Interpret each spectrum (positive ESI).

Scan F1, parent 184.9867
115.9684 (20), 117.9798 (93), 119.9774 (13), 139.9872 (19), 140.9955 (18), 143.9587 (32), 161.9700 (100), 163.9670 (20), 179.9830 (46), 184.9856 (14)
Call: Reads as inorganic or metal-containing ion. Retention time: 12.7 min.

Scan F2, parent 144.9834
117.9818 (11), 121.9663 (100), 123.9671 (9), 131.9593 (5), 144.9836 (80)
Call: Reads as inorganic or metal-containing ion. Retention time: 12.7 min.

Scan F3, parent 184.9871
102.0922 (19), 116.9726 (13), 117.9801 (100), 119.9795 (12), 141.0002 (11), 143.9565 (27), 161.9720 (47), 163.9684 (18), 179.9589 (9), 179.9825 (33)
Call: Reads as inorganic or metal-containing ion. Retention time: 12.7 min.

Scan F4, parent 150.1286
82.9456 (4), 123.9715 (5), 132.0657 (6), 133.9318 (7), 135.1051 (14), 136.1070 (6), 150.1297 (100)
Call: Best ion formula, uncertain: C10H16N+. Retention time: 12.7 min.

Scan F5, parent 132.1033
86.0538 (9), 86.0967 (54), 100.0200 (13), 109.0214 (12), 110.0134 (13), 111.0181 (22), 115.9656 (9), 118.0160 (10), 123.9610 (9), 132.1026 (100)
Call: Best ion formula, uncertain: C6H14NO2+. This scan alone may not settle the call. Retention time: 12.8 min.

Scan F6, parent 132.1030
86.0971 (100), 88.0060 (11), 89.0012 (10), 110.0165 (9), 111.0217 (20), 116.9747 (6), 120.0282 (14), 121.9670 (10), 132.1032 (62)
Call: Tentatively Leucine, CC(C)CC(N)C(=O)O or a related isomer (C6H13NO2, [M+H]+). Class: Carboxylic acids and derivatives. This scan alone may not settle the call. Retention time: 12.8 min.
Possible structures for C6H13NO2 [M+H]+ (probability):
  Leucine, CC(C)CC(N)C(=O)O (0.57)
  Isoleucine, CCC(C)C(N)C(=O)O (0.08)
  something else (0.35)
Fragment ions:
  m/z 86.0971 C5H12N+ (CH2O2 lost)
  m/z 132.1032 precursor

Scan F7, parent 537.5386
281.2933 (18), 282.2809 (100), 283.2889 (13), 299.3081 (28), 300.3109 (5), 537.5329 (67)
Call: Formula candidates: C34H69N2O2+ 0.09. Retention time: 12.9 min.

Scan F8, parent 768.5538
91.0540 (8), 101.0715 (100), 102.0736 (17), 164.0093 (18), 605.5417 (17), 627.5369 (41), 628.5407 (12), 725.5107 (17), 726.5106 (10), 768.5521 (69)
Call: Best ion formula, uncertain: C43H79NO8P+. Retention time: 13.1 min.

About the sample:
Species: Mus musculus
Acquired on: Bruker impact HD (Q-TOF)
Run details: time: embryonic day 17.5; material: fetal brain
Dataset: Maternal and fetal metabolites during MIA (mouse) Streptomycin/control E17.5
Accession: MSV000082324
